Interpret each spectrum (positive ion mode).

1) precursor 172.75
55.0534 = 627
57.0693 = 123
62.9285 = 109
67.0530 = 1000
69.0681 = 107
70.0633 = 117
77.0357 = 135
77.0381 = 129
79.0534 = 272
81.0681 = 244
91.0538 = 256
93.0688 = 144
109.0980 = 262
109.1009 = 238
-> Not annotated. Retention 20.1 min.

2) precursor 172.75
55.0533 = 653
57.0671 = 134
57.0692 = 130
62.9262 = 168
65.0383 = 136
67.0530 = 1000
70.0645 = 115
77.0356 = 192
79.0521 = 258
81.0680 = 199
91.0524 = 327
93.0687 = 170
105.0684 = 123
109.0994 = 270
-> Not annotated. Retention 20.0 min.

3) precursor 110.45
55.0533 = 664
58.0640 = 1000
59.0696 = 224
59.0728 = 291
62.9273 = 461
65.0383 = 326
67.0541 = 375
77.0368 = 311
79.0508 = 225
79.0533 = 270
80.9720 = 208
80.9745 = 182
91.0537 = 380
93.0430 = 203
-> Not annotated. Retention 20.1 min.

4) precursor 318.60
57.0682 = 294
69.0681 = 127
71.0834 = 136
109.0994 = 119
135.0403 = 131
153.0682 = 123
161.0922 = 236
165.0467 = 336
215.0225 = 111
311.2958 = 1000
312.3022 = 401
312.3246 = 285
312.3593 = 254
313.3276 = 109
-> No confident match or formula. Retention 20.1 min.

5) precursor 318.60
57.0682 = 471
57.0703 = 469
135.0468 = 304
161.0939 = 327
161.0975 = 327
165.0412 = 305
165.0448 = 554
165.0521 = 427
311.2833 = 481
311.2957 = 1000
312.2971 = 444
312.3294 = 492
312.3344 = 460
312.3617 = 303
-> Fragments with one fitting formula: 57.0703 C4H9+. Retention 20.1 min.

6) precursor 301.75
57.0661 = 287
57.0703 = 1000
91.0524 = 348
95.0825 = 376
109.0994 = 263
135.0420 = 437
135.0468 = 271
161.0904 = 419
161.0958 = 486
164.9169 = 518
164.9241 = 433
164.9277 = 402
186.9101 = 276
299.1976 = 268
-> Fragments with one fitting formula: 57.0703 C4H9+. Retention 20.1 min.

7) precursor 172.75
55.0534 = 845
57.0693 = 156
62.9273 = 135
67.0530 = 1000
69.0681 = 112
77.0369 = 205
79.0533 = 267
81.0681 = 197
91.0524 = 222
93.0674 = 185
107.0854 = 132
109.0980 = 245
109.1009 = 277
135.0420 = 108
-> Unassigned. Retention 20.0 min.

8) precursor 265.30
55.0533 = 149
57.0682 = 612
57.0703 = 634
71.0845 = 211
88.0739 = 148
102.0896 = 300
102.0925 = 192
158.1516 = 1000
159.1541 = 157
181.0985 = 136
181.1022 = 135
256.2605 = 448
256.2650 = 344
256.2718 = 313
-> Fragments with one fitting formula: 57.0703 C4H9+. Retention 20.1 min.

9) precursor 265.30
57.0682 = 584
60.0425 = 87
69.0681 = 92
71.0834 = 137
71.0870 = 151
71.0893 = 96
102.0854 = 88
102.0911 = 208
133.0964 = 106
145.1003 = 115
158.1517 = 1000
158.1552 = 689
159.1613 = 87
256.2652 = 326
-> No annotation. Retention 20.1 min.

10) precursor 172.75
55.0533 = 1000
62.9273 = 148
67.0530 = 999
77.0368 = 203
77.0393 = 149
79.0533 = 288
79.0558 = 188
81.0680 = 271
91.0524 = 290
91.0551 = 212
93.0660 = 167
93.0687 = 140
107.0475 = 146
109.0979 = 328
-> No confident match or formula. Retention 20.1 min.

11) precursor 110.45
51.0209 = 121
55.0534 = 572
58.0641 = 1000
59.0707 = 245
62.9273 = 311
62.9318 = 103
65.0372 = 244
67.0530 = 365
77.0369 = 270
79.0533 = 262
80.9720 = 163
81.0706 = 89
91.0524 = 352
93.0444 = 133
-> Unknown. Retention 20.0 min.

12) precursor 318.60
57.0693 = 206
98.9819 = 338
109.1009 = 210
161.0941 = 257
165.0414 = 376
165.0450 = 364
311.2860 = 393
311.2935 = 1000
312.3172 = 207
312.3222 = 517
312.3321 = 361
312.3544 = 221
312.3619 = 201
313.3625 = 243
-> Fragments with one fitting formula: 109.1009 C8H13+. Retention 20.1 min.

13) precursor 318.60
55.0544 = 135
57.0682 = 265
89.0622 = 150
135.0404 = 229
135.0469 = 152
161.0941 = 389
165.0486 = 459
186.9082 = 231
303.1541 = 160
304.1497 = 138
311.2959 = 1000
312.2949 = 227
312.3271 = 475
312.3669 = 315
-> Fragments with one fitting formula: 55.0544 C4H7+. Retention 20.1 min.

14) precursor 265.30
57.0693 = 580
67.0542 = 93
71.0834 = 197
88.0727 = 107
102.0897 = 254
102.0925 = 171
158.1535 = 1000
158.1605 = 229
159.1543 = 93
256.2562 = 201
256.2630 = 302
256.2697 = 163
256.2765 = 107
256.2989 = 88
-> Unassigned. Retention 20.1 min.

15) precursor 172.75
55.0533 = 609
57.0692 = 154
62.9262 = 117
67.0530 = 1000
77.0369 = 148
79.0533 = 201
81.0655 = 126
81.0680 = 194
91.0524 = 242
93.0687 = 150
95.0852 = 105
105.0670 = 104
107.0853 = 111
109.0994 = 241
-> No confident match or formula. Retention 20.1 min.

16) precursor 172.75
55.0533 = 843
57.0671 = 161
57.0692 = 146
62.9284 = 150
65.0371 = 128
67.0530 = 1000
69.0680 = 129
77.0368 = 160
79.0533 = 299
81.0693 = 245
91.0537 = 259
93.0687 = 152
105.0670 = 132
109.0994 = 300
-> Unknown. Retention 20.1 min.

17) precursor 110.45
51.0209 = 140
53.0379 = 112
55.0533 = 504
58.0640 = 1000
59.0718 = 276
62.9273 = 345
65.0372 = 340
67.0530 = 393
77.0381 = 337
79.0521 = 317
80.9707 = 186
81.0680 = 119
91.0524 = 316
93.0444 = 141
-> No annotation. Retention 20.0 min.

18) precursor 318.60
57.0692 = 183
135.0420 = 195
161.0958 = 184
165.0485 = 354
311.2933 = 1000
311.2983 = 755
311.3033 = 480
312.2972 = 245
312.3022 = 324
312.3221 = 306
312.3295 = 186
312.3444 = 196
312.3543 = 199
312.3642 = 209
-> Not annotated. Retention 20.1 min.

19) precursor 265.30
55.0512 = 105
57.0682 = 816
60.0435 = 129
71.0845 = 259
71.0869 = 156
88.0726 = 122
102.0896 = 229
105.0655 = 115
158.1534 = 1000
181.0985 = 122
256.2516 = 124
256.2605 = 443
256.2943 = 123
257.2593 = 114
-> Not annotated. Retention 20.1 min.

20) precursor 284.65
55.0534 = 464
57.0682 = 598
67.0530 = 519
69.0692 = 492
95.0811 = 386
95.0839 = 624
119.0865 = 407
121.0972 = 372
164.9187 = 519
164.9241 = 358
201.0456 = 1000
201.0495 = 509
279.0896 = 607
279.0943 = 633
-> Not annotated. Retention 20.0 min.

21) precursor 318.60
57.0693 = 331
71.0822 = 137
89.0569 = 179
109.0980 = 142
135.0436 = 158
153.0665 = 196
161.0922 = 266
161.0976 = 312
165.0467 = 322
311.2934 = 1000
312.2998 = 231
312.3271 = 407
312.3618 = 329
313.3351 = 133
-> Unknown. Retention 20.0 min.

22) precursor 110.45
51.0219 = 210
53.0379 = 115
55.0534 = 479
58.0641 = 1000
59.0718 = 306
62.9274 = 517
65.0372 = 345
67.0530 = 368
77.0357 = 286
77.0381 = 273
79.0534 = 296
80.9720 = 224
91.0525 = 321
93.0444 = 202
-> No confident match or formula. Retention 20.1 min.

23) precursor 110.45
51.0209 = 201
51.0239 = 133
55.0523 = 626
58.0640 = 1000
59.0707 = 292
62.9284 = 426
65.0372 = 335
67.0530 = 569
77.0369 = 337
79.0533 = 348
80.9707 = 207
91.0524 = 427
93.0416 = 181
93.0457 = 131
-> Not annotated. Retention 20.1 min.

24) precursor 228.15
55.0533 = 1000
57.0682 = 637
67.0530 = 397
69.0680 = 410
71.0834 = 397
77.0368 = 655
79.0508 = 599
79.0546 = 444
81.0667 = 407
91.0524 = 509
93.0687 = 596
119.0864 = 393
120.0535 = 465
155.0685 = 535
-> Fragments with one fitting formula: 79.0546 C6H7+. Retention 20.1 min.

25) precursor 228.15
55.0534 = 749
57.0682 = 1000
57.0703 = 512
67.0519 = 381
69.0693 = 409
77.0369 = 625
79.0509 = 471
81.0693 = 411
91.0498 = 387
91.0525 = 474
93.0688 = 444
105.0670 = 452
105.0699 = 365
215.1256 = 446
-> Fragments with one fitting formula: 105.0699 C8H9+, 57.0703 C4H9+. Retention 20.1 min.

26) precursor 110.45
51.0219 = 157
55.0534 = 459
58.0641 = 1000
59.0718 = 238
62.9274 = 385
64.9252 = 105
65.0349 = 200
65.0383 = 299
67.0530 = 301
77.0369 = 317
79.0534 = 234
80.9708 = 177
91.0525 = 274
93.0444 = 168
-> No confident match or formula. Retention 20.1 min.

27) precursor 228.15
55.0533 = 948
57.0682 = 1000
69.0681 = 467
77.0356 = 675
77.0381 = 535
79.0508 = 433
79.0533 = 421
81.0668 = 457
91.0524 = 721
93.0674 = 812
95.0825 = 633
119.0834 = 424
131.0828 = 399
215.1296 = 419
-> Unassigned. Retention 20.0 min.

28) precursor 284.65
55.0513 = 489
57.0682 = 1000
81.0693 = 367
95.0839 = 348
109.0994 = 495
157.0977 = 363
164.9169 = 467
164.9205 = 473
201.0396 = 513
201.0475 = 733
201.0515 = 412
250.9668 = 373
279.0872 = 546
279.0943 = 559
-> Unassigned. Retention 20.1 min.

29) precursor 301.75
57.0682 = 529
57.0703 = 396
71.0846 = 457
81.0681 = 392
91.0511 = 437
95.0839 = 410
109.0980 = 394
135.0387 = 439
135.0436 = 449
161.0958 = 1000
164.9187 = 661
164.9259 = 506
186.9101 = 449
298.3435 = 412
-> Fragments with one fitting formula: 57.0703 C4H9+. Retention 20.0 min.

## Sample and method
Species named by the depositors: Water
Material: river water passive sampler extract
Method: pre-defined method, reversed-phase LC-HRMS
Tags: Network
Accession: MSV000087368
